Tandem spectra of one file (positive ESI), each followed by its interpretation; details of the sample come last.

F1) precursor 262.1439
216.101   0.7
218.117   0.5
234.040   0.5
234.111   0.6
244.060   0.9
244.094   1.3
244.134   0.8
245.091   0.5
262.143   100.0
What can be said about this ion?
Losses from the precursor: C2H4 to 234.111, C2H6O to 216.101. Best ion formula, uncertain: C15H20NO3+. This scan alone may not settle the call. Retention time: 83 s.

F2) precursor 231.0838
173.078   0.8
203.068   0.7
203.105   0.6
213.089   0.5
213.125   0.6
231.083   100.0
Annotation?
Best ion formula, uncertain: C8H16NaO6+. This scan alone may not settle the call. Retention time: 87 s.

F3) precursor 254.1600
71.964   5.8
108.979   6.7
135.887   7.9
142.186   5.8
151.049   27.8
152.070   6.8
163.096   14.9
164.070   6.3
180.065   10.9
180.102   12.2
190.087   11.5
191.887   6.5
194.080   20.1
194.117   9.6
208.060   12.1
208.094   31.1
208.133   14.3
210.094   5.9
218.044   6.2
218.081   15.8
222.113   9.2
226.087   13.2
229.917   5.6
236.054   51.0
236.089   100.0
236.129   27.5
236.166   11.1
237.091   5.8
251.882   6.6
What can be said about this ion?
Losses from the precursor: C3H9NO2 to 163.096. The ion is C10H24NO6+. This scan alone may not settle the call. Retention time: 90 s.

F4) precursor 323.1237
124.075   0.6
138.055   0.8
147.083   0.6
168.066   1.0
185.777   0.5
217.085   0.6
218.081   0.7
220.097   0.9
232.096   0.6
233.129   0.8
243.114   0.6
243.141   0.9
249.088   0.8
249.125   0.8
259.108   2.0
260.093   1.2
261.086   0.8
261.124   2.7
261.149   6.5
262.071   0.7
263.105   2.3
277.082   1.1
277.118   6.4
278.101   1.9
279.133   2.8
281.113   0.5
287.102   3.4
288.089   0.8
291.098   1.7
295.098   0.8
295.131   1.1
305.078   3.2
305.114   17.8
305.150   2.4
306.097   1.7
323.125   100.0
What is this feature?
Losses from the precursor: 2 H2O to 287.102, CO2 to 279.133, CH2O2 to 277.118, CH2O2 + H2O to 259.108. Formula: undetermined. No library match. Retention time: 90 s.

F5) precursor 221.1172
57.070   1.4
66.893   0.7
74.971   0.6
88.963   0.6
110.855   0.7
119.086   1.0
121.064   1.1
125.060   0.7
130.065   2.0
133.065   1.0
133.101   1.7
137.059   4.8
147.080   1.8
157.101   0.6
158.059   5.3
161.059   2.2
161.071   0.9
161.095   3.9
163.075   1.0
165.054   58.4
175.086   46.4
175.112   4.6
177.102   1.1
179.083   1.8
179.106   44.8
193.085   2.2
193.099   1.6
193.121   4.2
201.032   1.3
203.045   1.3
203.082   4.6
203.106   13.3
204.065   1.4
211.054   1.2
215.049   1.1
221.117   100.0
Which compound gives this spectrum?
Losses from the precursor: H2O to 203.106, C2H2O to 179.106, C4H8 to 165.054. Best ion formula, uncertain: C13H17O3+. Retention time: 87 s.

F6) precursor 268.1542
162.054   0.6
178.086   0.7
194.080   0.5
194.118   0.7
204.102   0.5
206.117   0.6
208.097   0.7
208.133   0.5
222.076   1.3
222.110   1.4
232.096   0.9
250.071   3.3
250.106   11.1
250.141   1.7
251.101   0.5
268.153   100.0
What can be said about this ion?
Losses from the precursor: C2H6O to 222.110. Best ion formula, uncertain: C14H22NO4+. This ion alone may not settle the call. Retention time: 81 s.

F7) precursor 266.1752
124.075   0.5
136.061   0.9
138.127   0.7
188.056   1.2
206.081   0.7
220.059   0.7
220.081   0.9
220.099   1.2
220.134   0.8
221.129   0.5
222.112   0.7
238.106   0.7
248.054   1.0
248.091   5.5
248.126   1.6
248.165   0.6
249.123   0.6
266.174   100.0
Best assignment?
Losses from the precursor: H2O to 248.165. Best ion formula, uncertain: C15H24NO3+. This spectrum alone may not be enough to confirm it. Retention time: 91 s.

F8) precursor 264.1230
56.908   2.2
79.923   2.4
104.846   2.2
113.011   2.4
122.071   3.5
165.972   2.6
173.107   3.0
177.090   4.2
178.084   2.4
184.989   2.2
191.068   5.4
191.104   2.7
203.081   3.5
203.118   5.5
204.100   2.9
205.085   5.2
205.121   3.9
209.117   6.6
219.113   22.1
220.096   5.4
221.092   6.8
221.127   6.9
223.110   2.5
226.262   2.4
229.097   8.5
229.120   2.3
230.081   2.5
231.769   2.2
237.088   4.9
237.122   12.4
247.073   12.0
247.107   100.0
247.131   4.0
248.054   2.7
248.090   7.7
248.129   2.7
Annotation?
Likely calcium adduct ion: CaC8H22N3O4+. Retention time: 77 s.

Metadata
Source given for the study: environmental samples
Acquired on: LTQ Orbitrap Elite
Sample: latitude and longitude as deposited: 32.58 N, 117.14 W; setting: pier ocean water; site: Imperial Beach; method: LC-MS/MS positive mode, LTQ Orbitrap Elite; extract: PPL solid-phase extraction; material: seawater or river water
Project: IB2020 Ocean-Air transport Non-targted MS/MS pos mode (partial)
